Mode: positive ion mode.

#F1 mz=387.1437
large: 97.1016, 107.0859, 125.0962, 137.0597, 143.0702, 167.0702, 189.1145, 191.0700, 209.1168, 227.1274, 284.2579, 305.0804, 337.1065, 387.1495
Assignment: Candidate ion formulas, none certain: C21H23O7+, score 0.83. If right, neutral C21H22O7, [M+H]+. If C21H23O7+: assigned ions: 337.1065 C20H17O5+, 305.0804 C19H13O4+, 209.1168 C12H17O3+, 191.0700 C11H11O3+, 167.0702 C9H11O3+, 143.0702 C7H11O3+, 137.0597 C8H9O2+, 125.0962 C8H13O+, 107.0859 C8H11+, 97.1016 C7H13+. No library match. It comes off at 3.6 min.

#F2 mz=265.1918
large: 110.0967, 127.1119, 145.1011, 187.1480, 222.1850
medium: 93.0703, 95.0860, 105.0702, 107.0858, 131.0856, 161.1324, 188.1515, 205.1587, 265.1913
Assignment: Precursor loses HNCO to 222.1850. Candidate ion formulas, none certain: C15H25N2O2+, score 0.81. If C15H25N2O2+: peaks explained: 222.1850 C14H24NO+, 205.1587 C14H21O+, 187.1480 C14H19+, 161.1324 C12H17+, 145.1011 C11H13+, 131.0856 C10H11+, 127.1119 C8H15O+, 110.0967 C7H12N+, 107.0858 C8H11+, 105.0702 C8H9+, 95.0860 C7H11+, 93.0703 C7H9+. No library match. It comes off at 3.6 min.

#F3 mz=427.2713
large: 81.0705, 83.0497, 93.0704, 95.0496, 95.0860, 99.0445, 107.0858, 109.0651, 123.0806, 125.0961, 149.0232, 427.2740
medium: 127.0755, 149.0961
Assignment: Fragments with one fitting formula: 149.0961 C10H13O+, 127.0755 C7H11O2+, 125.0961 C8H13O+, 123.0806 C8H11O+, 109.0651 C7H9O+, 107.0858 C8H11+, 99.0445 C5H7O2+, 95.0860 C7H11+, 95.0496 C6H7O+, 93.0704 C7H9+, 83.0497 C5H7O+, 81.0705 C6H9+. Formula: undetermined. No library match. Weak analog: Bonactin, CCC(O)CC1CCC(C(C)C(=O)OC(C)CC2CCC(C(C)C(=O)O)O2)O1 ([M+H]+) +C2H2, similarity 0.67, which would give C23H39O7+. It comes off at 3.6 min.

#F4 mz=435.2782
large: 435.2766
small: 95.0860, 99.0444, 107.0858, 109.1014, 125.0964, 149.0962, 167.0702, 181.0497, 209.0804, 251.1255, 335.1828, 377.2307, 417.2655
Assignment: Fragments with one fitting formula: 149.0962 C10H13O+, 125.0964 C8H13O+, 109.1014 C8H13+, 107.0858 C8H11+, 99.0444 C5H7O2+, 95.0860 C7H11+. Formula: undetermined. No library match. It comes off at 3.6 min.

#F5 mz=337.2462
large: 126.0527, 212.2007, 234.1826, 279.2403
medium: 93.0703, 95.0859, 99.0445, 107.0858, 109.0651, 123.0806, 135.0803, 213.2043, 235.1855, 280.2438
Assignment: Fragments with one fitting formula: 123.0806 C8H11O+, 109.0651 C7H9O+, 107.0858 C8H11+, 99.0445 C5H7O2+, 95.0859 C7H11+, 93.0703 C7H9+. Formula: undetermined. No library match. It comes off at 3.7 min.

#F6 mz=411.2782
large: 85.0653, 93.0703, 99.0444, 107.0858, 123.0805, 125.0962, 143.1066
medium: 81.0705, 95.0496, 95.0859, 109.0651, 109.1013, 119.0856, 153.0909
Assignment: Fragments with one fitting formula: 125.0962 C8H13O+, 123.0805 C8H11O+, 119.0856 C9H11+, 109.1013 C8H13+, 109.0651 C7H9O+, 107.0858 C8H11+, 99.0444 C5H7O2+, 95.0859 C7H11+, 95.0496 C6H7O+, 93.0703 C7H9+, 85.0653 C5H9O+, 81.0705 C6H9+. Formula: undetermined. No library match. It comes off at 3.7 min.

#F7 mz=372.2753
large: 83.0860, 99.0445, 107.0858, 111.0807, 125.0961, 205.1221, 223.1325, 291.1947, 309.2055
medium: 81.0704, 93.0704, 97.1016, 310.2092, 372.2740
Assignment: Tentative composition C20H38NO5+. This scan alone may not settle the call. It comes off at 3.7 min.
Peak assignments: 372.2740 C20H38NO5+ precursor; 309.2055 C18H29O4+; 291.1947 C18H27O3+; 125.0961 C8H13O+; 111.0807 C7H11O+; 107.0858 C8H11+; 99.0445 C5H7O2+; 97.1016 C7H13+; 93.0704 C7H9+; 83.0860 C6H11+; 81.0704 C6H9+

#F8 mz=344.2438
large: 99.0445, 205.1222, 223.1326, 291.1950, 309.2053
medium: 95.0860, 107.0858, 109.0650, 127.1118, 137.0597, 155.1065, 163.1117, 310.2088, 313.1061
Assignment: Likely formula C18H30O5 ([M+NH4]+, ion C18H34NO5+). It comes off at 3.7 min.
Peak assignments: 309.2053 C18H29O4+; 291.1950 C18H27O3+; 163.1117 C11H15O+; 155.1065 C9H15O2+; 137.0597 C8H9O2+; 127.1118 C8H15O+; 109.0650 C7H9O+; 107.0858 C8H11+; 99.0445 C5H7O2+; 95.0860 C7H11+

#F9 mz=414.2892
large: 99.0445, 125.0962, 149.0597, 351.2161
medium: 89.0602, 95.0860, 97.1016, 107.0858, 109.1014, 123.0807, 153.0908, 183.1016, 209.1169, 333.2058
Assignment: Fragments with one fitting formula: 125.0962 C8H13O+, 123.0807 C8H11O+, 109.1014 C8H13+, 107.0858 C8H11+, 99.0445 C5H7O2+, 97.1016 C7H13+, 95.0860 C7H11+, 89.0602 C4H9O2+. Possible markers: 89.0602 (polyethylene glycol unit). Formula: undetermined. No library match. It comes off at 3.7 min.

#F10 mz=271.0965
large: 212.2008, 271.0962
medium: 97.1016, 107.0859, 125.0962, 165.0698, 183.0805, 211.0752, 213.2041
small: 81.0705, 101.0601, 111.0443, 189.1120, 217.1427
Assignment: The ion is C16H15O4+. It comes off at 3.7 min.

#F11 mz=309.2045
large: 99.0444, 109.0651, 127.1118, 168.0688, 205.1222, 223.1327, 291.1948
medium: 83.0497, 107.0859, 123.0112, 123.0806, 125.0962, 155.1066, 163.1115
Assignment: The ion is C18H29O4+. It comes off at 3.7 min.
Peak assignments: 291.1948 C18H27O3+; 223.1327 C13H19O3+; 205.1222 C13H17O2+; 163.1115 C11H15O+; 155.1066 C9H15O2+; 127.1118 C8H15O+; 125.0962 C8H13O+; 123.0806 C8H11O+; 109.0651 C7H9O+; 107.0859 C8H11+; 99.0444 C5H7O2+; 83.0497 C5H7O+

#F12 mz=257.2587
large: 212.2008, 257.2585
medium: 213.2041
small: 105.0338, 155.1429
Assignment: Likely N-[3-(dimethylamino)propyl]decanamide, CCCCCCCCCC(=O)NCCCN(C)C (C15H32N2O, [M+H]+). Class: Fatty Acyls. It comes off at 3.7 min.
Peak assignments: 257.2585 C15H33N2O+ precursor; 212.2008 C13H26NO+
Chance of each structure for C15H32N2O [M+H]+: N-[3-(dimethylamino)propyl]decanamide, CCCCCCCCCC(=O)NCCCN(C)C, p=79%; none of these, p=21%

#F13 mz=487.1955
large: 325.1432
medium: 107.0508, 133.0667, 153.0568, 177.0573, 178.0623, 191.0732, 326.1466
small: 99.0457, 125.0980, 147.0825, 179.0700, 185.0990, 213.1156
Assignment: Tentative composition C26H31O9+. This scan alone may not settle the call. Much of the strong signal is not assigned to this ion. It comes off at 3.7 min.

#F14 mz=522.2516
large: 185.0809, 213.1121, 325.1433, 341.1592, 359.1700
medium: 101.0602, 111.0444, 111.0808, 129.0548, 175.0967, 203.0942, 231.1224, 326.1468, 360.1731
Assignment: Tentative composition C23H40NO12+. This scan alone may not settle the call. It comes off at 3.7 min.
Peak assignments: 359.1700 C17H27O8+; 341.1592 C17H25O7+; 231.1224 C11H19O5+; 213.1121 C11H17O4+; 203.0942 C12H13NO2+•; 185.0809 C9H13O4+; 175.0967 C8H15O4+; 129.0548 C6H9O3+; 111.0808 C7H11O+; 111.0444 C6H7O2+; 101.0602 C5H9O2+

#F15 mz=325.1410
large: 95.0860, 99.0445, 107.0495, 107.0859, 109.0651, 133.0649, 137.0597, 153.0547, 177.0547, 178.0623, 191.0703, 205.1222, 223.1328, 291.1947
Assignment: Fragments with one fitting formula: 153.0547 C8H9O3+, 109.0651 C7H9O+, 107.0859 C8H11+, 107.0495 C7H7O+, 99.0445 C5H7O2+, 95.0860 C7H11+. Candidate ion formulas, none certain: C13H26O7P+, score 0.34; C18H22NaO4+, score 0.14. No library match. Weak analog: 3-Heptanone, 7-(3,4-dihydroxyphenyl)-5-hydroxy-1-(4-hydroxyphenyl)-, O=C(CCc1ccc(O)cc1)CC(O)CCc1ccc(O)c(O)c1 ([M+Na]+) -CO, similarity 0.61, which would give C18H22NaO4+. It comes off at 3.7 min.

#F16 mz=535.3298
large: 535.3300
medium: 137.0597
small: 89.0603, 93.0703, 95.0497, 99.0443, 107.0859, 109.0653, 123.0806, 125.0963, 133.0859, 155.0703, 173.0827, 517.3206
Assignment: Tentative composition C30H47O8+. This scan alone may not settle the call. It comes off at 3.7 min.
Peak assignments: 535.3300 C30H47O8+ precursor; 155.0703 C8H11O3+; 137.0597 C8H9O2+; 125.0963 C8H13O+; 123.0806 C8H11O+; 109.0653 C7H9O+; 107.0859 C8H11+; 99.0443 C5H7O2+; 95.0497 C6H7O+; 93.0703 C7H9+

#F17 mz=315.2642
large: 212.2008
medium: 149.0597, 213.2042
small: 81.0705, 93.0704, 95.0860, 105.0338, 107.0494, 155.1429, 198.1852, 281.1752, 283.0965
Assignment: [M+H]+ of C17H34N2O3; best candidate, uncertain: 2-[3-(decanoylamino)propyl-dimethylazaniumyl]acetate, CCCCCCCCCC(=O)NCCC[N+](C)(C)CC(=O)[O-]. It comes off at 3.8 min.
Peak assignments: 212.2008 C13H26NO+; 198.1852 C12H24NO+; 155.1429 C10H19O+; 149.0597 C9H9O2+
Chance of each structure for C17H34N2O3 [M+H]+: 2-[3-(decanoylamino)propyl-dimethylazaniumyl]acetate, CCCCCCCCCC(=O)NCCC[N+](C)(C)CC(=O)[O-], p=66%; none of these, p=34%

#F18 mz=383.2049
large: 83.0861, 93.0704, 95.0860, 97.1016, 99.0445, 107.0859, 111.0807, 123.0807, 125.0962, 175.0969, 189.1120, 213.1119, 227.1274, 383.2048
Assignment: [M+Na]+ of C18H32O7; best candidate, uncertain: Tributyl citrate, CCCCOC(=O)CC(O)(CC(=O)OCCCC)C(=O)OCCCC. The call may need more than this one scan. It comes off at 3.8 min.
Peak assignments: 383.2048 C18H32NaO7+ precursor; 227.1274 C12H19O4+; 213.1119 C11H17O4+; 189.1120 C9H17O4+; 175.0969 C8H15O4+; 125.0962 C8H13O+; 123.0807 C8H11O+; 111.0807 C7H11O+; 107.0859 C8H11+; 99.0445 C5H7O2+; 97.1016 C7H13+; 95.0860 C7H11+; 93.0704 C7H9+; 83.0861 C6H11+
Chance of each structure for C18H32O7 [M+Na]+: Tributyl citrate, CCCCOC(=O)CC(O)(CC(=O)OCCCC)C(=O)OCCCC, p=51%; none of these, p=49%

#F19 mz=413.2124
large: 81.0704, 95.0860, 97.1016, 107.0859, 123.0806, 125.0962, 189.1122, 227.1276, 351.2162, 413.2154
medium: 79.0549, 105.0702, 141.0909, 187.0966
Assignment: Fragments with one fitting formula: 125.0962 C8H13O+, 123.0806 C8H11O+, 107.0859 C8H11+, 105.0702 C8H9+, 97.1016 C7H13+, 95.0860 C7H11+, 81.0704 C6H9+, 79.0549 C6H7+. Candidate ion formulas, none certain: C16H33N2O10+, score 0.26. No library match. It comes off at 3.8 min.

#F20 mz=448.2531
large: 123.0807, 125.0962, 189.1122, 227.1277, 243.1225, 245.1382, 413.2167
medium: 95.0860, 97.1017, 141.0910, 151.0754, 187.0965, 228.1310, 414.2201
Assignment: Tentative composition C21H38NO9+. It comes off at 3.8 min.
Peak assignments: 413.2167 C21H33O8+; 245.1382 C12H21O5+; 243.1225 C12H19O5+; 227.1277 C12H19O4+; 189.1122 C9H17O4+; 187.0965 C9H15O4+; 151.0754 C9H11O2+; 141.0910 C8H13O2+; 125.0962 C8H13O+; 123.0807 C8H11O+; 97.1017 C7H13+; 95.0860 C7H11+

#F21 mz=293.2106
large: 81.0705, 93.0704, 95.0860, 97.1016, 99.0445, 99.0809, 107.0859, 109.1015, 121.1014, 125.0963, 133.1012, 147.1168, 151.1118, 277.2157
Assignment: The ion is C18H29O3+. Class: Fatty Acyls. It comes off at 3.8 min.
Peak assignments: 151.1118 C10H15O+; 147.1168 C11H15+; 133.1012 C10H13+; 125.0963 C8H13O+; 121.1014 C9H13+; 109.1015 C8H13+; 107.0859 C8H11+; 99.0809 C6H11O+; 99.0445 C5H7O2+; 97.1016 C7H13+; 95.0860 C7H11+; 93.0704 C7H9+; 81.0705 C6H9+

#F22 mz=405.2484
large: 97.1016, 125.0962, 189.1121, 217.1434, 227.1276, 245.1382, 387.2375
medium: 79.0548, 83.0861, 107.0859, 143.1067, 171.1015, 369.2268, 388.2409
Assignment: Tentative composition C20H37O8+. It comes off at 3.8 min.
Peak assignments: 387.2375 C20H35O7+; 369.2268 C20H33O6+; 245.1382 C12H21O5+; 227.1276 C12H19O4+; 217.1434 C11H21O4+; 189.1121 C9H17O4+; 171.1015 C9H15O3+; 143.1067 C8H15O2+; 125.0962 C8H13O+; 107.0859 C8H11+; 97.1016 C7H13+; 83.0861 C6H11+; 79.0548 C6H7+

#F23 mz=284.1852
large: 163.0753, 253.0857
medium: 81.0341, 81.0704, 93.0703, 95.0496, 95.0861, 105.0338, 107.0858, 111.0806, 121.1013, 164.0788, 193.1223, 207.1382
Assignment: Tentative composition C15H26NO4+. It comes off at 3.8 min.
Peak assignments: 207.1382 C13H19O2+; 193.1223 C12H17O2+; 121.1013 C9H13+; 111.0806 C7H11O+; 107.0858 C8H11+; 105.0338 C7H5O+; 95.0861 C7H11+; 95.0496 C6H7O+; 93.0703 C7H9+; 81.0704 C6H9+; 81.0341 C5H5O+
Chance of each structure for C15H22O4 [M+NH4]+: CC1C(=O)OC2C1CCC1(C)OC1CCC1(C)OC21, p=10%; 4,8-Dihydroxyeudesm-7(11)-en-12,8-olide, CC1=C2CC3C(C)(O)CCCC3(C)CC2(O)OC1=O, p=7%; none of these, p=83%

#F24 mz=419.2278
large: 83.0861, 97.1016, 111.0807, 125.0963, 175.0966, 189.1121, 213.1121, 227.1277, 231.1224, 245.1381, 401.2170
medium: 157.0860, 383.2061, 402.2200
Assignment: Tentative composition C20H35O9+. It comes off at 3.8 min.
Peak assignments: 401.2170 C20H33O8+; 383.2061 C20H31O7+; 245.1381 C12H21O5+; 231.1224 C11H19O5+; 227.1277 C12H19O4+; 213.1121 C11H17O4+; 189.1121 C9H17O4+; 175.0966 C8H15O4+; 157.0860 C8H13O3+; 125.0963 C8H13O+; 111.0807 C7H11O+; 97.1016 C7H13+; 83.0861 C6H11+

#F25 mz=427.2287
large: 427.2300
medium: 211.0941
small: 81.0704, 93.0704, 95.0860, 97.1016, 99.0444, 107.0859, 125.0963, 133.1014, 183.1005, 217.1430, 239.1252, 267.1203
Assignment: Tentative composition C20H36NaO8+. It comes off at 3.8 min.
Peak assignments: 427.2300 C20H36NaO8+ precursor; 267.1203 C12H20NaO5+; 239.1252 C11H20NaO4+; 217.1430 C11H21O4+; 211.0941 C9H16NaO4+; 133.1014 C10H13+; 125.0963 C8H13O+; 107.0859 C8H11+; 99.0444 C5H7O2+; 97.1016 C7H13+; 95.0860 C7H11+; 93.0704 C7H9+; 81.0704 C6H9+

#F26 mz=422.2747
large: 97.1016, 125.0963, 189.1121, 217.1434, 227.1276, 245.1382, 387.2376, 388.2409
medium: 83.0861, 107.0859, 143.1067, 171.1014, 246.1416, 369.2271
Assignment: Tentative composition C20H40NO8+. It comes off at 3.8 min.
Peak assignments: 387.2376 C20H35O7+; 369.2271 C20H33O6+; 245.1382 C12H21O5+; 227.1276 C12H19O4+; 217.1434 C11H21O4+; 189.1121 C9H17O4+; 171.1014 C9H15O3+; 143.1067 C8H15O2+; 125.0963 C8H13O+; 107.0859 C8H11+; 97.1016 C7H13+; 83.0861 C6H11+

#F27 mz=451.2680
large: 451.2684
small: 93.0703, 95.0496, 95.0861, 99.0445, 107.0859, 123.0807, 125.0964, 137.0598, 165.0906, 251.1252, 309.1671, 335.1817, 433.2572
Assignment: Precursor loses H2O to 433.2572. Fragments with one fitting formula: 125.0964 C8H13O+, 123.0807 C8H11O+, 107.0859 C8H11+, 99.0445 C5H7O2+, 95.0861 C7H11+, 95.0496 C6H7O+, 93.0703 C7H9+. Candidate ion formulas, none certain: C23H40NaO7+, score 0.14. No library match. It comes off at 3.8 min.

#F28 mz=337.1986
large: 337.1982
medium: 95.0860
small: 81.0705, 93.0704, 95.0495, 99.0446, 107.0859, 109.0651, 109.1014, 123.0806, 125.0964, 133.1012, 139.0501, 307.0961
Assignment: Tentative composition C17H30NaO5+. This ion alone may not settle the call. It comes off at 3.9 min.
Peak assignments: 337.1982 C17H30NaO5+ precursor; 133.1012 C10H13+; 125.0964 C8H13O+; 123.0806 C8H11O+; 109.1014 C8H13+; 109.0651 C7H9O+; 107.0859 C8H11+; 99.0446 C5H7O2+; 95.0860 C7H11+; 95.0495 C6H7O+; 93.0704 C7H9+; 81.0705 C6H9+

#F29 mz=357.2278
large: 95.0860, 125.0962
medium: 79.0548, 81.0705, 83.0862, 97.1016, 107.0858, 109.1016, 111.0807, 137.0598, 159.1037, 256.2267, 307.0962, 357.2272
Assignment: Likely formula C19H32O6 ([M+H]+, ion C19H33O6+). It comes off at 3.9 min.
Peak assignments: 357.2272 C19H33O6+ precursor; 137.0598 C8H9O2+; 125.0962 C8H13O+; 111.0807 C7H11O+; 109.1016 C8H13+; 107.0858 C8H11+; 97.1016 C7H13+; 95.0860 C7H11+; 83.0862 C6H11+; 81.0705 C6H9+; 79.0548 C6H7+

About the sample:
Listed for the study as a whole: Homo sapiens, environmental samples
MS platform: Orbitrap (Q-Exactive)
Study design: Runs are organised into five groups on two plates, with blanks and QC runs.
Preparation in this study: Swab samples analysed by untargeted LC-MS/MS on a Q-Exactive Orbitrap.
Run details: material: swab
Accession: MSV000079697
